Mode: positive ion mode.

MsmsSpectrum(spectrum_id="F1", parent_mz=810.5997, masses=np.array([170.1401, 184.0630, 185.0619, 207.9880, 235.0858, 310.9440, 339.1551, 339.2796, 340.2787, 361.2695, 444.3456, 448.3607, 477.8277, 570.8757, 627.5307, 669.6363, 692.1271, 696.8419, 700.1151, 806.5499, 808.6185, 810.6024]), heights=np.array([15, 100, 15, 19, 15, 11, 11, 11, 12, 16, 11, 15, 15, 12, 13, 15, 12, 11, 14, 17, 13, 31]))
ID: Best ion formula, uncertain: C46H85NO8P+. RT 6.0 min.

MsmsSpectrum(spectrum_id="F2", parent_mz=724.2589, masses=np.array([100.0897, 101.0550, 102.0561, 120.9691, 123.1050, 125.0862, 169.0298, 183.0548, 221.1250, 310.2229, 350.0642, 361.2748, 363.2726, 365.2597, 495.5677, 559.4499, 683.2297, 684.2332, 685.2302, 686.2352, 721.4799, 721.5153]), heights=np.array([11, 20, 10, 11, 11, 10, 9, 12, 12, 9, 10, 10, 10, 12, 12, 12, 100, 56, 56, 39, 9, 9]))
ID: Not annotated. RT 7.3 min.

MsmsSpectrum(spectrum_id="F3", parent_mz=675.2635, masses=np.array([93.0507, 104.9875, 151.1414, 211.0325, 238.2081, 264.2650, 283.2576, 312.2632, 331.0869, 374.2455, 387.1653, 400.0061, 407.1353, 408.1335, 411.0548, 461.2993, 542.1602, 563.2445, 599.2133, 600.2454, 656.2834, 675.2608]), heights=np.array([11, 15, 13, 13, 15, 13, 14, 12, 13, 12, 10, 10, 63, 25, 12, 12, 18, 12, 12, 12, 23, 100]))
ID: Best ion formula, uncertain: C32H44NaO14+. A better scan would help confirm this. RT 7.0 min.

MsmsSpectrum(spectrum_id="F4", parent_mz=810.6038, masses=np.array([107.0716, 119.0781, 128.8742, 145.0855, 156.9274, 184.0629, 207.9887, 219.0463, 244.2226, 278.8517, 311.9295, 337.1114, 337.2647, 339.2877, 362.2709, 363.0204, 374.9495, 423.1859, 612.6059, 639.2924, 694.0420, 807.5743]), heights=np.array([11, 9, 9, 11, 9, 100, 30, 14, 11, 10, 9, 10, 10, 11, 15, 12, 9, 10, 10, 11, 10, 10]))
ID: Best ion formula, uncertain: C46H85NO8P+. A better scan would help confirm this. RT 5.8 min.

MsmsSpectrum(spectrum_id="F5", parent_mz=654.3317, masses=np.array([124.0716, 125.0541, 147.1021, 189.1601, 239.0369, 295.1007, 335.3805, 337.0161, 338.0151, 393.0827, 394.0804, 469.1123, 525.1776, 526.1824, 581.2418, 582.2473, 583.2429, 625.2230, 637.3044, 638.3083, 639.3094, 640.3018]), heights=np.array([4, 2, 4, 2, 4, 3, 2, 9, 3, 18, 3, 5, 23, 10, 100, 36, 3, 3, 85, 28, 8, 4]), assignment=["", "", "", "", "", "", "", "C18H11O3P2+", "", "", "", "", "C25H35O8P2+", "", "C29H43O8P2+", "", "", "", "C33H51O8P2+", "", "", ""])
ID: Best ion formula, uncertain: C33H54NO8P2+. This spectrum alone may not be enough to confirm it. Estimated probability 0.63. RT 6.7 min.
Candidates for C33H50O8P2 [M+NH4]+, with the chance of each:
- CC(C)(C)c1ccc(OP2(=O)OCC3(CO2)COP(=O)(Oc2ccc(C(C)(C)C)cc2C(C)(C)C)OC3)c(C(C)(C)C)c1 30%
- not listed 70%

MsmsSpectrum(spectrum_id="F6", parent_mz=758.5688, masses=np.array([91.9950, 184.0611, 222.8524, 227.9471, 239.0912, 281.0509, 291.3105, 299.0511, 300.0540, 338.1890, 339.2811, 352.8898, 355.0712, 420.8907, 429.1010, 447.2624, 451.3886, 484.6521, 487.3429, 503.1013, 562.8953, 575.4932]), heights=np.array([8, 100, 9, 8, 9, 17, 8, 36, 8, 10, 11, 9, 9, 9, 8, 8, 8, 8, 8, 15, 8, 11]), assignment=["", "", "", "", "C12H15O5+", "", "", "", "", "", "", "", "", "", "", "", "C25H56O4P+", "", "", "", "", ""])
ID: Best ion formula, uncertain: C42H81NO8P+. Estimated probability 0.68. RT 7.5 min.

MsmsSpectrum(spectrum_id="F7", parent_mz=742.5734, masses=np.array([86.0784, 117.0743, 120.9491, 149.0371, 167.9686, 168.0253, 174.1202, 184.0624, 185.0678, 186.0630, 204.1327, 264.1454, 272.1436, 276.8634, 307.2704, 329.2844, 339.2794, 481.5281, 603.5366, 604.5296, 740.6660, 742.5723]), heights=np.array([9, 8, 11, 9, 8, 8, 8, 100, 14, 9, 10, 10, 14, 10, 8, 10, 8, 8, 23, 9, 9, 11]), assignment=["", "", "", "", "C2H3NO6P+", "", "", "", "", "", "", "", "", "", "", "C23H37O+", "", "", "C39H71O4+", "", "", "C40H82NNaO7P+ (precursor)"])
ID: Best ion formula, uncertain: C40H82NNaO7P+. This ion alone may not settle the call. Estimated probability 0.69. RT 7.4 min.

MsmsSpectrum(spectrum_id="F8", parent_mz=758.5681, masses=np.array([124.9829, 137.1297, 149.1219, 168.0509, 184.0616, 184.0903, 284.1514, 287.9979, 295.3107, 313.2719, 338.9935, 339.2808, 357.8647, 369.9158, 371.1610, 396.8709, 419.1783, 462.8116, 515.2016, 617.5779, 623.0956, 746.0635]), heights=np.array([9, 8, 9, 9, 100, 7, 8, 8, 9, 9, 8, 10, 9, 8, 13, 8, 9, 9, 8, 10, 10, 8]), assignment=["", "", "", "", "", "", "", "", "", "C19H37O3+", "", "", "", "", "C18H28O6P+", "", "", "", "", "", "", ""])
ID: Best ion formula, uncertain: C42H81NO8P+. Likely class: Glycerophospholipids. Estimated probability 0.79. RT 5.9 min.

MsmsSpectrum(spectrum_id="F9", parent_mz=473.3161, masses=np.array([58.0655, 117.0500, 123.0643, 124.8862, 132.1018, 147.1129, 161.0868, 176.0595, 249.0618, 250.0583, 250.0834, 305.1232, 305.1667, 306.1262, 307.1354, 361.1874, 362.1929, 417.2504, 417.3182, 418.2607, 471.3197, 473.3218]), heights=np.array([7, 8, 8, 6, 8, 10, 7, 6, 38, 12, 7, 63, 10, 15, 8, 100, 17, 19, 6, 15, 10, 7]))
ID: Best ion formula, uncertain: C31H41N2O2+. Much of the strong signal is not assigned to this ion. RT 7.3 min.

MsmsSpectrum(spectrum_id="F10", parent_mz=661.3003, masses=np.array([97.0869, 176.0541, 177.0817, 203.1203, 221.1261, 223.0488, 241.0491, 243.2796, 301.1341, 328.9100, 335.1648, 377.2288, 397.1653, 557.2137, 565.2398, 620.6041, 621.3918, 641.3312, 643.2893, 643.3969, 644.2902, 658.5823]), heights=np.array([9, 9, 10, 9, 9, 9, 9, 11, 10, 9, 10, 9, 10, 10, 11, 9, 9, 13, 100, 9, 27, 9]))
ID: Precursor loses H2O to 643.2893. Formula candidates: C33H45N2O12+, score 0.14. RT 7.3 min.

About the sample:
Organism: Homo sapiens
Acquired on: maXis
Preparation in this study: Sputum thawed, extracted with ethyl acetate/methanol or ethanol, diluted in methanol with ampicillin standard; UPLC Kinetex C18 column, 0.1% formic acid water/acetonitrile gradient, Bruker maXis impact qTOF.
Run details: method: C18 reversed-phase, positive ESI, maXis qTOF; material: mouth rinse
Study: Cross Sectional CF Sputum Samples
